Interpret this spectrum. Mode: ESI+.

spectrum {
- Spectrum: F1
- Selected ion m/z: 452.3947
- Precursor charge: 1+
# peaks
[109.101, 100] (C8H13+)
[125.096, 95] (C8H13O+)
[107.086, 89] (C8H11+)
[239.149, 77] (C10H23O6+)
[95.086, 55] (C7H11+)
[143.107, 45] (C8H15O2+)
[81.070, 40] (C6H9+)
[119.086, 36] (C9H11+)
[89.060, 36]
[121.102, 33] (C9H13+)
[133.086, 31]
[133.101, 26] (C10H13+)
[105.070, 26] (C8H9+)
[145.101, 25] (C11H13+)
[159.117, 25] (C12H15+)
[93.070, 24] (C7H9+)
[135.117, 23] (C10H15+)
[147.117, 22] (C11H15+)
}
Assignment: Likely formula C24H50O6 ([M+NH4]+, ion C24H54NO6+). This scan alone may not settle the call. Estimated probability 0.83. RT = 10.5 min

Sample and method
Source given for the study: Ocean Environmental Samples
MS platform: Q Exactive
Method: Q Exactive
Study: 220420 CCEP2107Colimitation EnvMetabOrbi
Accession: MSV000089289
